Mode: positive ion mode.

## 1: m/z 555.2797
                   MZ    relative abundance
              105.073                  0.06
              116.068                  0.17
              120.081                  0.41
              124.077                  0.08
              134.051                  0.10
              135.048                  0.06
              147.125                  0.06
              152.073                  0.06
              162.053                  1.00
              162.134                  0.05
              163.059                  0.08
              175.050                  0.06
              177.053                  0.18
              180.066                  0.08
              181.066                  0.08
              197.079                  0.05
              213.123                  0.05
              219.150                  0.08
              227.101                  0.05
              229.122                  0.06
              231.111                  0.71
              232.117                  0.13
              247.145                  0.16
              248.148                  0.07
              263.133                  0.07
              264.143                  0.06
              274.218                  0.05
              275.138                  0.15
Ion C29H39N4O7+, likely [M+H]+ of C29H38N4O7; structure open. Confidence 0.81. Observed at 290 s.
Ranked candidates for C29H38N4O7 [M+H]+: CC(C)CC(N)C(=O)NC(C(=O)NC(Cc1ccccc1)C(=O)N1CCCC1C(=O)O)C(O)c1ccc(O)cc1 (in silico), p=0.14; CC(C)CC(NC(=O)C(N)C(O)c1ccc(O)cc1)C(=O)NC(Cc1ccccc1)C(=O)N1CCCC1C(=O)O (in silico), p=0.03; not listed, p=0.83
Assigned peaks: 120.081: C8H10N+; 162.053: C7H6N4O+•; 175.050: C9H7N2O2+; 177.053: C8H7N3O2+•; 180.066: C9H10NO3+; 213.123: C10H17N2O3+; 229.122: C15H17O2+; 264.143: C11H22NO6+; 275.138: C15H19N2O3+

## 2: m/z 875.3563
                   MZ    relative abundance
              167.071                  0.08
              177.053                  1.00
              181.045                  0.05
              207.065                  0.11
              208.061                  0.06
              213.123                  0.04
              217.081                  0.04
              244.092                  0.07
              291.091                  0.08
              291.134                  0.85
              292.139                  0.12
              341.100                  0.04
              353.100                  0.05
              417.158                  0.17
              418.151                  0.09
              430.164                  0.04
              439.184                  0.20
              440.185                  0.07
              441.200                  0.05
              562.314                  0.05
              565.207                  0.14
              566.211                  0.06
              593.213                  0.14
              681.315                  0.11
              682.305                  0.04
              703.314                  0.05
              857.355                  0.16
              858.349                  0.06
Ion formula probably C46H55N2O15+. Confidence 0.53. Observed at 294 s.
Assigned peaks: 177.053: C10H9O3+; 181.045: C4H9N2O6+; 207.065: C11H11O4+; 208.061: C10H10NO4+; 213.123: C10H17N2O3+; 217.081: C8H13N2O5+; 291.134: C15H19N2O4+; 353.100: C20H17O6+; 430.164: C26H24NO5+; 439.184: C21H29NO9+•; 441.200: C24H29N2O6+; 562.314: C34H44NO6+; 565.207: C31H33O10+; 593.213: C31H33N2O10+; 681.315: C40H45N2O8+; 682.305: C33H48NO14+

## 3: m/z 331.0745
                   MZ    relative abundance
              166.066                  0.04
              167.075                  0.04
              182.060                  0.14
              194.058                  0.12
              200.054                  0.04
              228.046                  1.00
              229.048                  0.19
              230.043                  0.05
Ion formula probably C16H15N2O4S+. Confidence 0.64. Observed at 296 s.
Assigned peaks: 166.066: C12H8N+; 182.060: C12H8NO+; 194.058: C10H10O4+•; 228.046: C10H12O4S+•

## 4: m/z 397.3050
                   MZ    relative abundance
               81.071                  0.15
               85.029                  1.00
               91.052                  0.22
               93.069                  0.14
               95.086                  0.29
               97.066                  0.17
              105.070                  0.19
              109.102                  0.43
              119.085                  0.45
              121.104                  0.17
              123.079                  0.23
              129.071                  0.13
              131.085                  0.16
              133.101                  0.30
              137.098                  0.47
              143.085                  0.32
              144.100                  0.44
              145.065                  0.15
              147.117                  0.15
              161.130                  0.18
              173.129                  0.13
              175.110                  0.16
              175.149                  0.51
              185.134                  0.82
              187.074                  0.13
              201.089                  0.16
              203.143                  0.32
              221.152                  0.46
By mass alone: 147.117 C11H15+, 143.085 C11H11+, 133.101 C10H13+, 131.085 C10H11+, 119.085 C9H11+, 109.102 C8H13+, 105.070 C8H9+, 95.086 C7H11+, 85.029 C4H5O2+. No confident formula. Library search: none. Observed at 296 s.

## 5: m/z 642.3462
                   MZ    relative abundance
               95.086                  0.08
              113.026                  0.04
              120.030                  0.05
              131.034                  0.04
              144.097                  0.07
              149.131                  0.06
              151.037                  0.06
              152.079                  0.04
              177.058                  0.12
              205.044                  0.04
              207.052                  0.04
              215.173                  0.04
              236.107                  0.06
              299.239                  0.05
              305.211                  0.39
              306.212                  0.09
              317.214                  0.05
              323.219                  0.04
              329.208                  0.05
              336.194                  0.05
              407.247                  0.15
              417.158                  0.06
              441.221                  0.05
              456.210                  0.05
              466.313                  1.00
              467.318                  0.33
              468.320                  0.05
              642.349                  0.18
Neutral losses: C6H8O6 to 466.313. By mass alone: 95.086 C7H11+. No confident formula. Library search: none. Observed at 299 s.

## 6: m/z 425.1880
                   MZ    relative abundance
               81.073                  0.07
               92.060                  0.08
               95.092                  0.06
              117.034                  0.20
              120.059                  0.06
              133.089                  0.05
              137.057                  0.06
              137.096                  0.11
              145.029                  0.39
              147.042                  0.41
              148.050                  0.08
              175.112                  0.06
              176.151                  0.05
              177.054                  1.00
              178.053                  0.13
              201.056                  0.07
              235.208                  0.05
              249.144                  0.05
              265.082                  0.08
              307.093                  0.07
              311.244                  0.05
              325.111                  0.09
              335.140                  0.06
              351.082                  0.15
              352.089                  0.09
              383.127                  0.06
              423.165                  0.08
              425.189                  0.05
By mass alone: 137.096 C9H13O+. No confident formula. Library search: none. Observed at 299 s.

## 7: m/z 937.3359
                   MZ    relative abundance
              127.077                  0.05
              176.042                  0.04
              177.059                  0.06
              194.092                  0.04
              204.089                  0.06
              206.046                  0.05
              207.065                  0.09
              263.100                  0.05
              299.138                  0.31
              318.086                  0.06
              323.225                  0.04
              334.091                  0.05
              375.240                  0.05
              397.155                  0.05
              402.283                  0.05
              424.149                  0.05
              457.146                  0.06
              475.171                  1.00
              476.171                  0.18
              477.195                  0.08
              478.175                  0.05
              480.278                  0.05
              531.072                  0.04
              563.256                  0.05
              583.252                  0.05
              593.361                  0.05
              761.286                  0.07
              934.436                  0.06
[M+H]+ of C45H52N4O18; a weak lead is Bilirubin diglucuronide, C=CC1=C(C)C(=Cc2[nH]c(Cc3[nH]c(C=C4NC(=O)C(C)=C4C=C)c(C)c3CCC(=O)OC3OC(C(=O)O)C(O)C(O)C3O)c(CCC(=O)OC3OC(C(=O)O)C(O)C(O)C3O)c2C)NC1=O or something close to it. Confidence 0.50. Observed at 300 s.
Ranked candidates for C45H52N4O18 [M+H]+: Bilirubin diglucuronide, C=CC1=C(C)C(=Cc2[nH]c(Cc3[nH]c(C=C4NC(=O)C(C)=C4C=C)c(C)c3CCC(=O)OC3OC(C(=O)O)C(O)C(O)C3O)c(CCC(=O)OC3OC(C(=O)O)C(O)C(O)C3O)c2C)NC1=O, p=0.39; not listed, p=0.61
Assigned peaks: 194.092: C9H12N3O2+; 299.138: C17H19N2O3+; 318.086: C18H12N3O3+; 334.091: C16H16NO7+; 424.149: C22H22N3O6+; 531.072: C19H19N2O16+; 761.286: C35H45N4O15+

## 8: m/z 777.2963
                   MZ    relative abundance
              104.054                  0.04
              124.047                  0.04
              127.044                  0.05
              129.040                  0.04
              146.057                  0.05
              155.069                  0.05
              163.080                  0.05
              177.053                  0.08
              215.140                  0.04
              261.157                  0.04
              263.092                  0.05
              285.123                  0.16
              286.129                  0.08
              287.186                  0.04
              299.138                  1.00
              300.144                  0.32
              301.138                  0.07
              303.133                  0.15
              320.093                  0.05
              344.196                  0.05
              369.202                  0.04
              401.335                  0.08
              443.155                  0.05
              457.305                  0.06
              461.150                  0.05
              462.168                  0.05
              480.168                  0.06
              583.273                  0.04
Ion C39H45N4O13+, likely [M+H]+ of C39H44N4O13; structure open. This scan alone may not settle the call. Confidence 0.72. Observed at 301 s.
Assigned peaks: 146.057: C4H8N3O3+; 285.123: C16H17N2O3+; 286.129: C13H20NO6+; 299.138: C17H19N2O3+; 301.138: C13H21N2O6+; 303.133: C16H19N2O4+; 320.093: C7H18N3O11+; 344.196: C19H26N3O3+; 369.202: C18H29N2O6+

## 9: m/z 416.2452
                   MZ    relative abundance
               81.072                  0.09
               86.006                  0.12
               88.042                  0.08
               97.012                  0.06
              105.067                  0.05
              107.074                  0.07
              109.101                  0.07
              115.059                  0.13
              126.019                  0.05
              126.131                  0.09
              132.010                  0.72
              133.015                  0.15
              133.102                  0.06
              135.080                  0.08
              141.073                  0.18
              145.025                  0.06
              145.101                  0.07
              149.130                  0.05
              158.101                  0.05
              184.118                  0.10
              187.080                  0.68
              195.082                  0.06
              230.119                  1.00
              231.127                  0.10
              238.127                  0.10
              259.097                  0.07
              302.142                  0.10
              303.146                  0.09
Ion formula probably C21H38NO5S+. This scan alone may not settle the call. Observed at 305 s.

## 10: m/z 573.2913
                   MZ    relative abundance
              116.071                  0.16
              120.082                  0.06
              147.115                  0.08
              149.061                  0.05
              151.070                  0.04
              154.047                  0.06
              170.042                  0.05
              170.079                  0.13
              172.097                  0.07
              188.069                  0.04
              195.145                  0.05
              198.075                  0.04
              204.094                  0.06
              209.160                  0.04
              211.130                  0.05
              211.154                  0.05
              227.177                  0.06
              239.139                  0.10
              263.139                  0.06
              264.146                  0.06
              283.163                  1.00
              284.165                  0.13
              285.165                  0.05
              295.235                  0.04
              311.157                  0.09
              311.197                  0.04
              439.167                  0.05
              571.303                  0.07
Ion formula probably C29H41N4O8+. This scan alone may not settle the call. Confidence 0.77. Observed at 306 s.
Assigned peaks: 116.071: C5H10NO2+; 151.070: C4H11N2O4+; 170.079: C6H10N4O2+•; 172.097: C8H14NO3+; 195.145: C6H19N4O3+; 209.160: C7H21N4O3+; 211.130: C7H19N2O5+; 239.139: C12H19N2O3+; 263.139: C14H19N2O3+; 295.235: C12H31N4O4+; 311.197: C16H27N2O4+

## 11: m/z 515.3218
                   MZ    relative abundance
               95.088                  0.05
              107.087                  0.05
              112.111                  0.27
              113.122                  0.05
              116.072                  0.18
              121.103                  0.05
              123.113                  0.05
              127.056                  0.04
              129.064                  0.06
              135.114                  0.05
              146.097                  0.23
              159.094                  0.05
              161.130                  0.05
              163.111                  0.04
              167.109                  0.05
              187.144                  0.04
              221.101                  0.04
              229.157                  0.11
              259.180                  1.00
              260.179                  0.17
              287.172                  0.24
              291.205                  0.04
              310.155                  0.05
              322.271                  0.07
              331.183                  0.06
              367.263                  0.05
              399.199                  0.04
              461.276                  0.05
Ion formula probably C28H43N4O5+. Confidence 0.85. Observed at 307 s.
Assigned peaks: 112.111: C7H14N+; 146.097: C10H12N+; 163.111: C11H15O+; 187.144: C9H19N2O2+; 259.180: C16H23N2O+; 310.155: C18H20N3O2+; 322.271: C15H36N3O4+; 367.263: C25H35O2+; 461.276: C24H37N4O5+

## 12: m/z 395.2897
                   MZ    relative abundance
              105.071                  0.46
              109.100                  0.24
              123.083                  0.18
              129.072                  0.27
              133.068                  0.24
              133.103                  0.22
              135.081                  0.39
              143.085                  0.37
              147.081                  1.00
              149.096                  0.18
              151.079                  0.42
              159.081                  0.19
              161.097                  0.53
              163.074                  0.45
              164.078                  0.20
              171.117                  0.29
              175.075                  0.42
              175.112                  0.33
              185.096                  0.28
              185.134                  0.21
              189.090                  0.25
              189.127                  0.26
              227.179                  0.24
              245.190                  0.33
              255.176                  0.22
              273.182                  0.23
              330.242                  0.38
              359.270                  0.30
Neutral losses: 2 H2O to 359.270. By mass alone: 171.117 C13H15+, 143.085 C11H11+, 135.081 C9H11O+, 109.100 C8H13+. No confident formula. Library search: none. Observed at 310 s.

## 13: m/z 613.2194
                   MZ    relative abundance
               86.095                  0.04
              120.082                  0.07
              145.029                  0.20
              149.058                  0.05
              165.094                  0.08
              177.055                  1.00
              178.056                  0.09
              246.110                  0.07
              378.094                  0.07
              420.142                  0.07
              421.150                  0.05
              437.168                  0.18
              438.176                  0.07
Ion formula probably C34H33N2O9+. Confidence 0.63. Observed at 311 s.
Assigned peaks: 177.055: C10H9O3+; 420.142: C24H22NO6+; 421.150: C21H25O9+

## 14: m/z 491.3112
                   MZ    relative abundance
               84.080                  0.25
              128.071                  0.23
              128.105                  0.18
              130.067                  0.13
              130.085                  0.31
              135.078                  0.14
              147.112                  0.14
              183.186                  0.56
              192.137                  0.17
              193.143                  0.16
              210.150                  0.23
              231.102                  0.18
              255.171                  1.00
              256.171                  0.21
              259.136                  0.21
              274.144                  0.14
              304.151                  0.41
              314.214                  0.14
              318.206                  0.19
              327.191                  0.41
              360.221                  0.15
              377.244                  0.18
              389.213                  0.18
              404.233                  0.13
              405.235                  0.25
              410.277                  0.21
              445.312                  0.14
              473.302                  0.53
Ion formula probably C27H43N2O6+. Confidence 0.89. Observed at 312 s.
Ranked candidates for C27H42N2O6 [M+H]+: CC12CCC(=O)C=C1CCC1C2C(O)CC2(C)C1CCC2(O)C(=O)COC(=O)C(N)CCCCN, p=0.23; not listed, p=0.77
Assigned peaks: 84.080: C5H10N+; 128.071: C6H10NO2+; 147.112: C6H15N2O2+; 183.186: C11H23N2+; 193.143: C9H21O4+; 231.102: C14H15O3+; 255.171: C13H23N2O3+; 259.136: C19H17N+•; 274.144: C16H20NO3+; 318.206: C19H28NO3+; 327.191: C16H27N2O5+; 360.221: C24H28N2O+•; 377.244: C21H33N2O4+; 404.233: C27H32O3+•; 410.277: C22H38N2O5+•; 473.302: C27H41N2O5+

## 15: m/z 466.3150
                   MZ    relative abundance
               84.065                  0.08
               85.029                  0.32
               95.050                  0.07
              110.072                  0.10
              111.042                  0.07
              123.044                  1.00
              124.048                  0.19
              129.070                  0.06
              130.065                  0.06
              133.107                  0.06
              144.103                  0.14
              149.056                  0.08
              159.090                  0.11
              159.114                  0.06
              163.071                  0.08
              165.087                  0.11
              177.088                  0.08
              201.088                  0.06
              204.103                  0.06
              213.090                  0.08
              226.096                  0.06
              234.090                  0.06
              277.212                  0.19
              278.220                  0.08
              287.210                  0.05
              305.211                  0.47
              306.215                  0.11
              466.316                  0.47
Ion formula probably C26H44NO6+. Confidence 0.87. Observed at 314 s.
Assigned peaks: 85.029: C4H5O2+; 123.044: C7H7O2+; 129.070: C10H9+; 130.065: C9H8N+; 144.103: C7H14NO2+; 213.090: C14H13O2+; 305.211: C19H29O3+; 466.316: C26H44NO6+ precursor

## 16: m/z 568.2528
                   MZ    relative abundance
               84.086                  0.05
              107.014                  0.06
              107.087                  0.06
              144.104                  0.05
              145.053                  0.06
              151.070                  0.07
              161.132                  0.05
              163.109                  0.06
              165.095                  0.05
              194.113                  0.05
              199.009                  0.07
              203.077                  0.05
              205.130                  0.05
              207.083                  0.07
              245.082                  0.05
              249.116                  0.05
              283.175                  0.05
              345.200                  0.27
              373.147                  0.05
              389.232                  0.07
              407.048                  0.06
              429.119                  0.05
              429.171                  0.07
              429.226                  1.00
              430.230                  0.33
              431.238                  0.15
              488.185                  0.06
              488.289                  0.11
Ion C26H43NNaO9S+, likely [M+Na]+ of C26H43NO9S; structure open. Another ion of the same compound would help confirm this. Confidence 0.88. Observed at 314 s.
Assigned peaks: 161.132: C12H17+; 163.109: C9H16NaO+; 165.095: C7H17O2S+; 199.009: C4H7O9+; 207.083: C12H15OS+; 249.116: C11H21O4S+; 283.175: C12H27O7+; 373.147: C15H26NaO9+; 429.171: C24H29O5S+; 431.238: C23H36NaO6+

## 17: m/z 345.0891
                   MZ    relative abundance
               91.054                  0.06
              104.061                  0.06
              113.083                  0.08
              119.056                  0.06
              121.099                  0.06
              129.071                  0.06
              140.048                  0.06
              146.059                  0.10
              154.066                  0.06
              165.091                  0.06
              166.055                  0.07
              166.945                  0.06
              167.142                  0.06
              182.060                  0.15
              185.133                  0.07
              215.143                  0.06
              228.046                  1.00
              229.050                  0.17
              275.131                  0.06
By mass alone: 165.091 C10H13O2+, 154.066 C11H8N+, 91.054 C7H7+. No confident formula. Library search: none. Observed at 314 s.

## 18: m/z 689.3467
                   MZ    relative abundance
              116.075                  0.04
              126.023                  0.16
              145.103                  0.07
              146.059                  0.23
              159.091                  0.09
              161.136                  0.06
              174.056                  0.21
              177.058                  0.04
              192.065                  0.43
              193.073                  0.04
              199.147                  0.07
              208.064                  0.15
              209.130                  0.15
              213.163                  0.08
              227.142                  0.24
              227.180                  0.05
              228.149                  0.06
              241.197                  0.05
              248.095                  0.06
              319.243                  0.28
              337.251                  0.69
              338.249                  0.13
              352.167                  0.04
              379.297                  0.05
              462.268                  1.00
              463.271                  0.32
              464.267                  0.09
Ion formula probably C36H53N2O9S+. Confidence 0.53. Observed at 317 s.
Ranked candidates for C36H52N2O9S [M+H]+: CC(CCC(=O)NCCS(=O)(=O)O)C1CCC2C3C(O)CC4CC(OC(=O)CC5C(=O)Nc6ccccc65)CCC4(C)C3CC(O)C12C (in silico), p=0.16; not listed, p=0.84
Assigned peaks: 146.059: C9H8NO+; 159.091: C10H11N2+; 161.136: C9H21S+; 177.058: C7H13O3S+; 192.065: C10H10NO3+; 208.064: C7H14NO4S+; 213.163: C16H21+; 227.180: C17H23+; 248.095: C10H18NO4S+; 338.249: C20H36NOS+; 379.297: C19H43N2O3S+; 464.267: C22H42NO7S+

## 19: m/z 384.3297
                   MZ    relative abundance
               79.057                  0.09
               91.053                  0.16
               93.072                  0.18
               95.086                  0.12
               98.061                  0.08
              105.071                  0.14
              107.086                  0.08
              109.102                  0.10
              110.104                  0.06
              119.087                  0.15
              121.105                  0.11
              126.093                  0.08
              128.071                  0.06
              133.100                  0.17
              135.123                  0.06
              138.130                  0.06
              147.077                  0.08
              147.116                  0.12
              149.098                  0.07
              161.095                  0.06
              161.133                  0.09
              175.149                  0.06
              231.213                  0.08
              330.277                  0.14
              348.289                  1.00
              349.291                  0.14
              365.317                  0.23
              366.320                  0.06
By mass alone: 147.116 C11H15+, 133.100 C10H13+, 128.071 C6H10NO2+, 107.086 C8H11+, 95.086 C7H11+. No confident formula. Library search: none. Observed at 319 s.

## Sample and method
Source: Mus musculus
Acquired on: maXis
Study design: Mouse fecal samples were collected longitudinally before and after antibiotic treatment, with mice gavaged with different bile acids. The design follows each mouse over time: pre-antibiotic, during treatment, and recovery.
Preparation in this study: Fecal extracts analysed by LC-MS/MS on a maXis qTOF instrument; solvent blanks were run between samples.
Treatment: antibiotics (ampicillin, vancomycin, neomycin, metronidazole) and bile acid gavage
Method: maXis qTOF, LC-MS/MS
Material: feces
Title: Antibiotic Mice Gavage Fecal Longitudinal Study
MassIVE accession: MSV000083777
